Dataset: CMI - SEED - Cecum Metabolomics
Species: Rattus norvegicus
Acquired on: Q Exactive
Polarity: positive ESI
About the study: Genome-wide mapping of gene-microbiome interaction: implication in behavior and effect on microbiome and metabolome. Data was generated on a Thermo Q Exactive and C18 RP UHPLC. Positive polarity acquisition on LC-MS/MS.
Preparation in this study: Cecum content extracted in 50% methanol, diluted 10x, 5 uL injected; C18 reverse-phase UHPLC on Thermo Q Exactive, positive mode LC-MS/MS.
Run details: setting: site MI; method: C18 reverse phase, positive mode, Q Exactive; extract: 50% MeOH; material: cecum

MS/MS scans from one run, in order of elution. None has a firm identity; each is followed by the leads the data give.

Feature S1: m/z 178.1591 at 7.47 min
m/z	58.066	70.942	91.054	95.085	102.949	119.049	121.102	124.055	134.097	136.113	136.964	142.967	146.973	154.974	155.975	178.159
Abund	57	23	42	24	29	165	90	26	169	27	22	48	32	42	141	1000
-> Tentative composition C12H20N+.

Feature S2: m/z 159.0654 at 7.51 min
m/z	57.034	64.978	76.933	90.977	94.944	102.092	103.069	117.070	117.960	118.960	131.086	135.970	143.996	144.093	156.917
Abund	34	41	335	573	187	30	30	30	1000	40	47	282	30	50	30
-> Likely inorganic or metal-containing ion. Estimated probability 0.80.

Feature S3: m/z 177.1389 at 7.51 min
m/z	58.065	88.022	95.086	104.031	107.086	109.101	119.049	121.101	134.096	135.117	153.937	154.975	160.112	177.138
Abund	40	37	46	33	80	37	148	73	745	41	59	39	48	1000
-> Likely formula C11H16N2 ([M+H]+, ion C11H17N2+). Estimated probability 0.87.
Ranked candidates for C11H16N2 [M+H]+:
  1-(3-Methylphenyl)piperazine, Cc1cccc(N2CCNCC2)c1: 0.20
  1-(4-methylphenyl)piperazine, Cc1ccc(N2CCNCC2)cc1: 0.05
  Ortho-Methylphenylpiperazine, Cc1ccccc1N1CCNCC1: 0.03
  1-methyl-3-phenylpiperazine, CN1CCNC(c2ccccc2)C1: 0.03
  not listed: 0.69
Assigned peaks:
  177.138: C11H17N2+ (precursor)
  160.112: C11H14N+ (loss of NH3)
  135.117: C10H15+ (loss of CH2N2)
  134.096: C9H12N+ (loss of C2H5N)
  121.101: C9H13+ (loss of C2H4N2)
  109.101: C8H13+ (loss of C3H4N2)
  107.086: C8H11+ (loss of C3H6N2)
  95.086: C7H11+ (loss of C4H6N2)
  58.065: C3H8N+ (loss of C8H9N)

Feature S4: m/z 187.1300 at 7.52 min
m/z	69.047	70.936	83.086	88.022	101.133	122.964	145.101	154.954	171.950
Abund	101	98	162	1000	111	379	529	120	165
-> Small ions: 101.133 C7H17+.

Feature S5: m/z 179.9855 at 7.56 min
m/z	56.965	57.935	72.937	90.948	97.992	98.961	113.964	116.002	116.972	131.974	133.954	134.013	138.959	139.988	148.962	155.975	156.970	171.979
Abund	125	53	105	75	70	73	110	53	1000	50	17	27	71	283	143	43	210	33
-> Probably not a sample metabolite as such: iron adduct ion, FeC5H6N3O+. Estimated probability 0.97.

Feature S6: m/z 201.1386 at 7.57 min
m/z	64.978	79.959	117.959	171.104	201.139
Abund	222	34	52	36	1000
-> Tentative composition C13H17N2+.

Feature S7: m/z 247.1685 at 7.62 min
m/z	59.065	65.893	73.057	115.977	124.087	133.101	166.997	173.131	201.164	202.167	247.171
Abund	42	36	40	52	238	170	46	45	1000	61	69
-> Tentative composition C16H23O2+. This scan alone may not settle the call. Estimated probability 0.76.
Assigned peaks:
  247.171: C16H23O2+ (precursor)
  201.164: C15H21+ (loss of CH2O2)
  133.101: C10H13+ (loss of C6H10O2)

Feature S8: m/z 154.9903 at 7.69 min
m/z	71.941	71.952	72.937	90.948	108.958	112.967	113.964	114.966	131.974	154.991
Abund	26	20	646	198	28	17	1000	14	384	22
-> Likely inorganic or metal-containing ion. Estimated probability 0.80.

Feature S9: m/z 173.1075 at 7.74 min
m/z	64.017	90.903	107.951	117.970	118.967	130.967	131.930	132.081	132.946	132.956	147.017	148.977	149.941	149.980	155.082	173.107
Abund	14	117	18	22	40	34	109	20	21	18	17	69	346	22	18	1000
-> Likely inorganic or metal-containing ion. Estimated probability 0.80.

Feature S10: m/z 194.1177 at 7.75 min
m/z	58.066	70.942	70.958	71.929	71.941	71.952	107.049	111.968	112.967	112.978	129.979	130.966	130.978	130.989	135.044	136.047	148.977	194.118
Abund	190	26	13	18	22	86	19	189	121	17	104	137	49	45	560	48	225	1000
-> Likely formula C11H16NO2 ([M]+, ion C11H16NO2+).

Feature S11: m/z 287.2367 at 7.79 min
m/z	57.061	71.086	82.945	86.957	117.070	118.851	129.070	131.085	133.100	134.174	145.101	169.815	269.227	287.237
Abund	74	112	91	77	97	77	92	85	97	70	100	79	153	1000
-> Likely formula C20H30O ([M+H]+, ion C20H31O+). Class: Prenol lipids. Estimated probability 0.81.
Ranked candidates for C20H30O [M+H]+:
  Dehydroabietinol, CC(C)c1ccc2c(c1)CCC1C(C)(CO)CCCC21C: 0.22
  CC(C)c1ccc2c(c1)CC(O)C1C(C)(C)CCCC21C: 0.13
  CC(C)c1ccc2c(c1)CCC1C2(C)CCC(O)C1(C)C: 0.08
  CC(C)c1ccc2c(c1)CCC1C(C)(C)CCC(O)C21C: 0.05
  CCc1c(CO)ccc2c1CCC1C(C)(C)CCCC21C: 0.04
  not listed: 0.48
Assigned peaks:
  287.237: C20H31O+ (precursor)
  269.227: C20H29+ (loss of H2O)
  145.101: C11H13+ (loss of C9H18O)
  133.100: C10H13+ (loss of C10H18O)
  131.085: C10H11+ (loss of C10H20O)
  129.070: C10H9+ (loss of C10H22O)
  117.070: C9H9+ (loss of C11H22O)
  71.086: C5H11+

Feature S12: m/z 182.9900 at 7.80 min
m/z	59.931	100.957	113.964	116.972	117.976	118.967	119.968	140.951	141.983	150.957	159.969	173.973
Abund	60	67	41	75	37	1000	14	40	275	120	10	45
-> Likely inorganic or metal-containing ion. Estimated probability 0.80.

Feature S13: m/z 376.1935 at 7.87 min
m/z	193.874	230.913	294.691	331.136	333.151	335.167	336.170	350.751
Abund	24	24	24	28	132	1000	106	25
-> Candidate ion formulas, none certain: C21H30NO3S+ (score 0.56, explains 62%). If right, neutral C21H29NO3S, [M+H]+. Assuming C21H30NO3S+: assigned ions: 335.167 C19H27O3S+, 333.151 C19H25O3S+.

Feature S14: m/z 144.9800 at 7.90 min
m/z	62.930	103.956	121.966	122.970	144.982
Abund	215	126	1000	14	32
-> Likely inorganic or metal-containing ion. This scan alone may not settle the call. Estimated probability 0.78.

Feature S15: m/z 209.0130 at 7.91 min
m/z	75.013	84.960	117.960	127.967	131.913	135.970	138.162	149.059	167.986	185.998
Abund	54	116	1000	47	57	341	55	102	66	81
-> Likely inorganic or metal-containing ion. Estimated probability 0.80.

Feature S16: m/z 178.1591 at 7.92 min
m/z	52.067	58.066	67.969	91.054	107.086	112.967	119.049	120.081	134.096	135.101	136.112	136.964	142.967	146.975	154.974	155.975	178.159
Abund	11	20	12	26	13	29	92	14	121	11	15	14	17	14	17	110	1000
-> Tentative composition C12H20N+.

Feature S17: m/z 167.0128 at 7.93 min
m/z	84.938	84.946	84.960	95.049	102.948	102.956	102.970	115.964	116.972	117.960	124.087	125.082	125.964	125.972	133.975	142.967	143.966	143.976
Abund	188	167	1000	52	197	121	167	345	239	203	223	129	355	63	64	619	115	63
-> Likely inorganic or metal-containing ion. This scan alone may not settle the call. Estimated probability 0.78.

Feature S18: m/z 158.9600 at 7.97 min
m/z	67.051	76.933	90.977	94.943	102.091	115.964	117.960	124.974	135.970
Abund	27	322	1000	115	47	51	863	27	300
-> Likely inorganic or metal-containing ion. Estimated probability 0.80.

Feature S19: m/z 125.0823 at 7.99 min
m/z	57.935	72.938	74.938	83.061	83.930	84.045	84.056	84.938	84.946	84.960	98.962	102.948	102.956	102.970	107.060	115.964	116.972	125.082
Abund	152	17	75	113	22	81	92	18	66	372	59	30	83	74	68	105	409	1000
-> Small ions: 84.056 C3H6N3+, 84.045 C4H6NO+, 83.061 C4H7N2+. Commonly read as 84.045 (glutamate or glutamine fragment), though other structures fit.

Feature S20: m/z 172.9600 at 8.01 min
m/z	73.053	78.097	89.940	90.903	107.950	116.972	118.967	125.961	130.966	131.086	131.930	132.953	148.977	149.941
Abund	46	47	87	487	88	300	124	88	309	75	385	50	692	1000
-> Likely inorganic or metal-containing ion. Estimated probability 0.80.

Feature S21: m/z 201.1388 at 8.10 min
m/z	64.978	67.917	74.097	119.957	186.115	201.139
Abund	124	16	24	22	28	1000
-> Composition C13H17N2+; not identified further. This scan alone may not settle the call.

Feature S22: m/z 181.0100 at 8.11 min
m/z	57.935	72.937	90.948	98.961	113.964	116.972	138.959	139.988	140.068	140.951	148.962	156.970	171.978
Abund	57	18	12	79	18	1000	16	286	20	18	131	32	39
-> Likely inorganic or metal-containing ion. Estimated probability 0.80.

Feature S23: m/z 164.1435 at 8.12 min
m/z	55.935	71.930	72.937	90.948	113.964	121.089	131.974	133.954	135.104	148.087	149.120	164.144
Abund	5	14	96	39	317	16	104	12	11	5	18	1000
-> Likely inorganic or metal-containing ion. Estimated probability 0.80.

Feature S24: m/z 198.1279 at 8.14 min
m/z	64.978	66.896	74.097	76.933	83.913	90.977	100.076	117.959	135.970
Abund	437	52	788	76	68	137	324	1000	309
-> Composition C14H16N+; not identified further. This scan alone may not settle the call. Much of the strong signal is not assigned to this ion.

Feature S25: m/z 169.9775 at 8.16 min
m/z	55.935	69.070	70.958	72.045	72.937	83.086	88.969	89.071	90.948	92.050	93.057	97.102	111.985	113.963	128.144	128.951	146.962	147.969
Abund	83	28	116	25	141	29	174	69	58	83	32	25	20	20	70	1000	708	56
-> Likely inorganic or metal-containing ion. Estimated probability 0.80.
